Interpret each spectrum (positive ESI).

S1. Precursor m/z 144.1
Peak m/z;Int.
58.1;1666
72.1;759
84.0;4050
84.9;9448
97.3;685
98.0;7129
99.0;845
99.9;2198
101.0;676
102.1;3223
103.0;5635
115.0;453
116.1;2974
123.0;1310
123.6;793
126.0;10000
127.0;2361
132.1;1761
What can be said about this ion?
Tentative composition C7H14NO2+. The call may need more than this one scan. RT 8.8 min. Collision energy 35.

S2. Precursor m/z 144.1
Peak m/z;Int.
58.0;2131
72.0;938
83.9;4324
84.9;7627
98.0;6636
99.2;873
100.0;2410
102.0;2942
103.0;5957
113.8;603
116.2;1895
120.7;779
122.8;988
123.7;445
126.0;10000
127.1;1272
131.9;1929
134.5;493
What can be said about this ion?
Tentative composition C7H14NO2+. The call may need more than this one scan. RT 8.8 min. Collision energy 35.

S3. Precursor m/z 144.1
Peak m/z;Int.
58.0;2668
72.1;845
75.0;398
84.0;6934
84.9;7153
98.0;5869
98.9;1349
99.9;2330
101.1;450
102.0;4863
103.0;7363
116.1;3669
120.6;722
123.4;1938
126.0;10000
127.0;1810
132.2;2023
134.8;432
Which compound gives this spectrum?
Tentative composition C7H14NO2+. The call may need more than this one scan. RT 8.7 min. Collision energy 35.

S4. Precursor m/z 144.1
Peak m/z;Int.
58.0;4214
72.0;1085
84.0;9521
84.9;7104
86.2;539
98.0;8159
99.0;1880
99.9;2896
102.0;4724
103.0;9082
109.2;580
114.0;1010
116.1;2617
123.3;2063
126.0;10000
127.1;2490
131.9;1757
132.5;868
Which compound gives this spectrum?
Tentative composition C7H14NO2+. The call may need more than this one scan. RT 8.5 min. Collision energy 35.

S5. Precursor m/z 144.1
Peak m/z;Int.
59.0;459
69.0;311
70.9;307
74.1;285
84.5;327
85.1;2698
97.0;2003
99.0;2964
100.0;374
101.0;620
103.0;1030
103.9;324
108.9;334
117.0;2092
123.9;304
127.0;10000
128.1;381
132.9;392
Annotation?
Tentative composition C7H14NO2+. The call may need more than this one scan. RT 8.5 min. Collision energy 35.

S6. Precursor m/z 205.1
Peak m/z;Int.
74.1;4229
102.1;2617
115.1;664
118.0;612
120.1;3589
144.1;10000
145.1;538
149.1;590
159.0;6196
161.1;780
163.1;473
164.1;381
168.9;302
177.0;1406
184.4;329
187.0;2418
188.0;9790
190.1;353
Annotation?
Tentative composition C7H13N2O5+. The call may need more than this one scan. RT 9.8 min. Collision energy 35.

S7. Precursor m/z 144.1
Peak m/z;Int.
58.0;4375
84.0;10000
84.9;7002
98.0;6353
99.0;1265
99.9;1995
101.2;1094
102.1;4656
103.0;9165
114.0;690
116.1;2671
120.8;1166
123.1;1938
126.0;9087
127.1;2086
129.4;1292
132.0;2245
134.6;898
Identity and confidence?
Tentative composition C7H14NO2+. The call may need more than this one scan. RT 8.6 min. Collision energy 35.

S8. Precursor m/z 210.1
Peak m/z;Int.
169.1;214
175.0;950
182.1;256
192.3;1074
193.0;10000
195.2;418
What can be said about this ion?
Tentative composition C6H12NO7+. The call may need more than this one scan. RT 9.8 min. Collision energy 35.

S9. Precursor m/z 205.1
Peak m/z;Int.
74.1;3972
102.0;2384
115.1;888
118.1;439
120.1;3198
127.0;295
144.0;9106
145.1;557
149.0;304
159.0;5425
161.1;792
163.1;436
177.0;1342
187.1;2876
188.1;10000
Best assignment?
Tentative composition C7H13N2O5+. The call may need more than this one scan. RT 9.8 min. Collision energy 35.

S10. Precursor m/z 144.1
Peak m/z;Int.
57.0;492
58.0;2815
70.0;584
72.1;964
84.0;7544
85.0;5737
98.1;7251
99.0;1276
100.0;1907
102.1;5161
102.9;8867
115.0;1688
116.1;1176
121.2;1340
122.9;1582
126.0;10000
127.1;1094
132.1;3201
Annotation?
Tentative composition C7H14NO2+. The call may need more than this one scan. RT 8.7 min. Collision energy 35.

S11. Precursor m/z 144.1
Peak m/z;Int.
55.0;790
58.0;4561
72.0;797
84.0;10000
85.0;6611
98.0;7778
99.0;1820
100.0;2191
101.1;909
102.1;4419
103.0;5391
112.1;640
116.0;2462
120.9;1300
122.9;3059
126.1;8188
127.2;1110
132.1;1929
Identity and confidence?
Tentative composition C7H14NO2+. The call may need more than this one scan. RT 8.5 min. Collision energy 35.

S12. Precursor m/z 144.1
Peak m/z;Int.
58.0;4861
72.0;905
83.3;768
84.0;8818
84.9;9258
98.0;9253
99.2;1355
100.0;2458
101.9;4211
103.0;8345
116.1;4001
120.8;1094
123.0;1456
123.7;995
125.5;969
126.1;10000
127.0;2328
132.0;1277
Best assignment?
Tentative composition C7H14NO2+. The call may need more than this one scan. RT 8.6 min. Collision energy 35.

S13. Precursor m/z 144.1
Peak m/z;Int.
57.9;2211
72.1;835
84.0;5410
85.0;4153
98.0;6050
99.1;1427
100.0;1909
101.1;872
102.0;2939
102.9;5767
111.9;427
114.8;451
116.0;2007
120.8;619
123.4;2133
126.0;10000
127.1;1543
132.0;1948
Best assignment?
Tentative composition C7H14NO2+. The call may need more than this one scan. RT 8.7 min. Collision energy 35.

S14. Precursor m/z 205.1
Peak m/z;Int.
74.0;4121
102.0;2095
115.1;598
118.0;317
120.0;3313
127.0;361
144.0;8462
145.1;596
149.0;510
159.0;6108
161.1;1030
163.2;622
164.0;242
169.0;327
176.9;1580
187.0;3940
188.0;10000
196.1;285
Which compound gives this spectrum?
Tentative composition C7H13N2O5+. The call may need more than this one scan. RT 9.7 min. Collision energy 35.

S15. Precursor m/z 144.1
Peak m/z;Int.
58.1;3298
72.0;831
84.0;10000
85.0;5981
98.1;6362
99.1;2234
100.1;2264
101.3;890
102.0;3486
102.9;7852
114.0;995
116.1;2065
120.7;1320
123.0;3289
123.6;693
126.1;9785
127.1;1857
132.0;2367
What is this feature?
Tentative composition C7H14NO2+. The call may need more than this one scan. RT 8.6 min. Collision energy 35.

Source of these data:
Listed for the study as a whole: Medicago truncatula, blank sample
Acquired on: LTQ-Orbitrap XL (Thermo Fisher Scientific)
Sample: cultivar: Jemalong A17; treatment: 15N-labeled; tissue: shoot; organism: Medicago truncatula
Project: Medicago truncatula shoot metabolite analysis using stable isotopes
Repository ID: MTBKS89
